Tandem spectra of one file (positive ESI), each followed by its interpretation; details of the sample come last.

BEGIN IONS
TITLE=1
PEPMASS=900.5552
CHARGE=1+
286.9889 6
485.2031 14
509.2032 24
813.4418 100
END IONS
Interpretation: Best ion formula, uncertain: C47H83NO13P+. Another ion of the same compound would help confirm this. Eluted at 39.5 min.

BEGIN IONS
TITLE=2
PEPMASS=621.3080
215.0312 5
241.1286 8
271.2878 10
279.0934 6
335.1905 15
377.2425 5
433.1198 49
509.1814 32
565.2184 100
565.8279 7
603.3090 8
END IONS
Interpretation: Composition C33H51O7P2+; not identified further. This scan alone may not settle the call. Eluted at 39.6 min.

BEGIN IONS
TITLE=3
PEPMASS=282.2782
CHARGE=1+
95.0854 10 C7H11+ (C11H25NO lost)
97.0647 4 C6H9O+ (C12H27N lost)
97.1010 16 C7H13+ (C11H23NO lost)
100.0755 7 C5H10NO+ (C13H26 lost)
109.1010 10 C8H13+ (C10H23NO lost)
111.0803 6 C7H11O+ (C11H25N lost)
111.1167 12 C8H15+ (C10H21NO lost)
114.0911 12 C6H12NO+ (C12H24 lost)
121.1009 9 C9H13+ (C9H23NO lost)
123.1165 6 C9H15+ (C9H21NO lost)
125.0958 6 C8H13O+ (C10H23N lost)
128.1067 10 C7H14NO+ (C11H22 lost)
135.1165 14 C10H15+ (C8H21NO lost)
139.1113 5 C9H15O+ (C9H21N lost)
142.1223 6 C8H16NO+ (C10H20 lost)
149.1322 12 C11H17+ (C7H19NO lost)
153.1271 4 C10H17O+ (C8H19N lost)
156.1379 5 C9H18NO+ (C9H18 lost)
163.1477 8
170.1535 4 C10H20NO+ (C8H16 lost)
177.1634 6
184.1691 4 C11H22NO+ (C7H14 lost)
191.1790 5
198.1848 4 C12H24NO+ (C6H12 lost)
212.2003 4 C13H26NO+ (C5H10 lost)
247.2414 38 C18H31+ (H2O + NH3 lost)
265.2520 33 C18H33O+ (NH3 lost)
282.2785 100 C18H36NO+ precursor
END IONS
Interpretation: Tentatively the lipid FA 18:1 amide (C18H35NO, [M+H]+). Estimated probability 0.50. Eluted at 39.7 min.

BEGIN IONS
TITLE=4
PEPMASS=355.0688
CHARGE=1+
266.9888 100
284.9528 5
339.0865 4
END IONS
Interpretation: Likely siloxane background ion. This scan alone may not settle the call. Estimated probability 0.93. Eluted at 39.7 min.

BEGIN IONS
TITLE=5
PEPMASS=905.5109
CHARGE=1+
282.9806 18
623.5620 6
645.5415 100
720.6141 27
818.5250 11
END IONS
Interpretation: Best ion formula, uncertain: C50H76NNaO10P+. What was isolated is the M+1 isotope of that ion. Eluted at 39.9 min.

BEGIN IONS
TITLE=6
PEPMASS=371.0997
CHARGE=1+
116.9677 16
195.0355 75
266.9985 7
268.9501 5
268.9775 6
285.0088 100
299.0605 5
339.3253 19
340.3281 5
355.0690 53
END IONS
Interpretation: Likely siloxane background ion. This scan alone may not settle the call. Estimated probability 0.93. Eluted at 39.9 min.

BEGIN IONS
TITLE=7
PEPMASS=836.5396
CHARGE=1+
651.5465 100 C40H76O4P+ (C6H3NO6 lost)
738.7183 6
749.6176 11
817.4458 4
818.5844 4
827.3702 5
END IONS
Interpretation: Best ion formula, uncertain: C46H79NO10P+. Eluted at 40.0 min.

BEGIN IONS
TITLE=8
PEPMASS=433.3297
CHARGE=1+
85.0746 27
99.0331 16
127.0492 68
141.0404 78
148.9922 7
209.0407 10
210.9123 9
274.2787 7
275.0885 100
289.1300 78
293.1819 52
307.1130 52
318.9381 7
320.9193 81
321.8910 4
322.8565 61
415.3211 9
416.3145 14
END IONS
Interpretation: Best ion formula, uncertain: C27H45O4+. Another ion of the same compound would help confirm this. Much of the strong signal is not assigned to this ion. Eluted at 40.2 min.

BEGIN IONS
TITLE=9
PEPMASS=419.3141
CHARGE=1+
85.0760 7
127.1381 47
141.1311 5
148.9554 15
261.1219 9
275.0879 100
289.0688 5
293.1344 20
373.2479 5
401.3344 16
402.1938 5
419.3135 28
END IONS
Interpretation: Composition C26H43O4+; not identified further. This scan alone may not settle the call. Much of the strong signal is not assigned to this ion. Eluted at 40.2 min.

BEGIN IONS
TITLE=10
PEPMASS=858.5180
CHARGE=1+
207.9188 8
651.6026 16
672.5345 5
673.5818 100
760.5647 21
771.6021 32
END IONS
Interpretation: Composition C46H78NNaO10P+; not identified further. This scan alone may not settle the call. Eluted at 40.3 min.

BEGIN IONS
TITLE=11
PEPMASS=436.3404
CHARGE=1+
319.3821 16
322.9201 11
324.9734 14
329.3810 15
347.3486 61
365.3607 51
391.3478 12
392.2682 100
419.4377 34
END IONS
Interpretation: Best ion formula, uncertain: C26H46NO4+. Much of the strong signal is not assigned to this ion. Eluted at 40.4 min.

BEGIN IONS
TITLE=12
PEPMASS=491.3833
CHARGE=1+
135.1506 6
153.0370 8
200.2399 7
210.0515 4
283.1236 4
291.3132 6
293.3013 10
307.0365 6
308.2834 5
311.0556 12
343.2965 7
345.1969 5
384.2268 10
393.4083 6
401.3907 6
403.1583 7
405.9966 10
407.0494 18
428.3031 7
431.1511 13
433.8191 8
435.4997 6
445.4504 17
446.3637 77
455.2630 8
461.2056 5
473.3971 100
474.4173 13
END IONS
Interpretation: Best ion formula, uncertain: C29H51N2O4+. This scan alone may not settle the call. Eluted at 40.5 min.

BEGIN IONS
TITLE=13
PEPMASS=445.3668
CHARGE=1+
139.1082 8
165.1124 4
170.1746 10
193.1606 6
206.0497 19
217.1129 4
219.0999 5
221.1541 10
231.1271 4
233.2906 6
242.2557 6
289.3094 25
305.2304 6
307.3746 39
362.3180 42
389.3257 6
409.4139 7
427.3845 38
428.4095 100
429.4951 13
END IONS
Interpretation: Best ion formula, uncertain: C29H49O3+. This scan alone may not settle the call. Much of the strong signal is not assigned to this ion. Eluted at 40.5 min.

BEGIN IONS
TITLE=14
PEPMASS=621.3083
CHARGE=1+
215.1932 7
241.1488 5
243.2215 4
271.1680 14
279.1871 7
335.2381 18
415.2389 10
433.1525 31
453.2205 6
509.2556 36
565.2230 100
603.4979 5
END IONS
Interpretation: Composition C33H51O7P2+; not identified further. This scan alone may not settle the call. Eluted at 40.7 min.

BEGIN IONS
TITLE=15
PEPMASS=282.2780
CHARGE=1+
95.0854 11 C7H11+ (C11H25NO lost)
97.0647 5 C6H9O+ (C12H27N lost)
97.1011 17 C7H13+ (C11H23NO lost)
100.0755 7 C5H10NO+ (C13H26 lost)
107.0854 4 C8H11+ (C10H25NO lost)
109.1010 9 C8H13+ (C10H23NO lost)
111.0803 6 C7H11O+ (C11H25N lost)
111.1167 11 C8H15+ (C10H21NO lost)
114.0911 12 C6H12NO+ (C12H24 lost)
121.1010 9 C9H13+ (C9H23NO lost)
123.1166 6 C9H15+ (C9H21NO lost)
125.0958 5 C8H13O+ (C10H23N lost)
125.1322 3 C9H17+ (C9H19NO lost)
128.1067 10 C7H14NO+ (C11H22 lost)
135.1166 13 C10H15+ (C8H21NO lost)
139.1115 5 C9H15O+ (C9H21N lost)
142.1223 6 C8H16NO+ (C10H20 lost)
149.1322 12 C11H17+ (C7H19NO lost)
153.1271 4 C10H17O+ (C8H19N lost)
156.1380 5 C9H18NO+ (C9H18 lost)
163.1478 8
170.1537 4 C10H20NO+ (C8H16 lost)
177.1634 5
184.1691 4 C11H22NO+ (C7H14 lost)
191.1790 4
247.2415 37 C18H31+ (H2O + NH3 lost)
265.2520 33 C18H33O+ (NH3 lost)
282.2786 100 C18H36NO+ precursor
END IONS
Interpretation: Tentatively the lipid FA 18:1 amide (C18H35NO, [M+H]+). Estimated probability 0.51. Eluted at 40.7 min.

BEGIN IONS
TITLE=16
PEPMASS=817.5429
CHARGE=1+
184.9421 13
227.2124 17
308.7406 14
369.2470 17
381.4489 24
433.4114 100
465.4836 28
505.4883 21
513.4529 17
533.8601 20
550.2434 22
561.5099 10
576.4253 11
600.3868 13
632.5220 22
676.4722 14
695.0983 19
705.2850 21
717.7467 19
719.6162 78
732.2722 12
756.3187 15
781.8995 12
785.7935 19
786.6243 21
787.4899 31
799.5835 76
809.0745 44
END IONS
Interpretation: Best ion formula, uncertain: C48H73N4O7+. Another ion of the same compound would help confirm this. Eluted at 40.8 min.

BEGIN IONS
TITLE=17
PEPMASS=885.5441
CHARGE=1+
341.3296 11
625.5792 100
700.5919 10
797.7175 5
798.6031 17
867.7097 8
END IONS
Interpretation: C47H82O13P+; most likely C47H81O13P as [M+H]+. No structure assigned. This scan alone may not settle the call. Estimated probability 0.92. Eluted at 40.8 min.

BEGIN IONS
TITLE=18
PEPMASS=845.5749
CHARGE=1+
217.0086 6
219.1295 27
297.1360 5 C14H22N2O3P+
346.1365 8
408.2333 7 C29H30NO+
409.2725 6
505.3335 6
506.3000 20 C28H45NO5P+
507.2465 14
520.2174 5
563.0820 5
564.3553 100
576.3402 19
627.6495 5
631.3510 7 C34H52N2O7P+
632.3966 77 C35H57N2O6P+•
660.6783 7
745.4297 5
753.8308 7
777.7397 5
782.5243 11 C47H75O7P+•
786.6755 19
787.5264 8 C46H76O8P+ (C2H6N2 lost)
801.5546 6 C46H78N2O7P+ (C2H4O lost)
802.7003 10
804.5508 5 C46H79NO8P+ (C2H3N lost)
827.4824 7
828.0947 5
END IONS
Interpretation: Tentatively the lipid PC 40:9 (C48H78NO8P, [M+NH4]+). This scan alone may not settle the call. Estimated probability 0.69. Eluted at 40.9 min.

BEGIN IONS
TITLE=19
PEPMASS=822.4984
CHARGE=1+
152.0063 11 C3H3N3NaO3+
164.0063 40 C4H3N3NaO3+
184.0729 6 C10H11NNaO+
219.1738 100 C15H23O+
241.1557 19 C15H22NaO+
245.1505 11 C14H22NaO2+
256.1664 5 C15H23NNaO+
270.1822 11 C16H25NNaO+
282.1458 24 C16H21NNaO2+
325.1516 51 C17H22N2NaO3+
327.1671 5 C17H24N2NaO3+
330.1049 4 C14H17N3NaO5+
368.1570 77 C18H23N3NaO4+
370.1727 13 C18H25N3NaO4+
382.1730 6 C19H25N3NaO4+
386.1678 28 C18H25N3NaO5+
586.3242 40
601.3479 13 C36H50NaO6+
604.3345 10
765.4318 6
766.4377 5 C44H61N3NaO7+ (C4H8 lost)
822.5002 33 C48H69N3NaO7+ precursor
END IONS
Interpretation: C48H69N3NaO7+; most likely C48H69N3O7 as [M+Na]+. No structure assigned. Estimated probability 0.88. Eluted at 40.9 min.
Ranked candidates for C48H69N3O7 [M+Na]+: CC(C)(C)c1cc(Cn2c(=O)n(Cc3cc(C(C)(C)C)c(O)c(C(C)(C)C)c3)c(=O)n(Cc3cc(C(C)(C)C)c(O)c(C(C)(C)CO)c3)c2=O)cc(C(C)(C)C)c1O (in silico) (0.07) | CC(C)(C)c1cc(Cn2c(=O)n(Cc3cc(C(C)(C)C)c(O)c(C(C)(C)C)c3)c(=O)n(C(O)c3cc(C(C)(C)C)c(O)c(C(C)(C)C)c3)c2=O)cc(C(C)(C)C)c1O (in silico) (0.04) | CC(C)(C)c1cc(Cn2c(=O)n(Cc3cc(C(C)(C)C)c(O)c(C(C)(C)C)c3)c(=O)n(Cc3cc(C(C)(C)C)c(O)c(C(C)(C)C)c3O)c2=O)cc(C(C)(C)C)c1O (in silico) (0.04) | not listed (0.85)

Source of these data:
Source: Mus musculus
Acquired on: LTQ Orbitrap Velos
Time: 4 days
Strain: C57BL/6J
Material: brain cortex
Extract: MPLEx chloroform/methanol, lipid phase
Treatment: mock (PBS)
Method: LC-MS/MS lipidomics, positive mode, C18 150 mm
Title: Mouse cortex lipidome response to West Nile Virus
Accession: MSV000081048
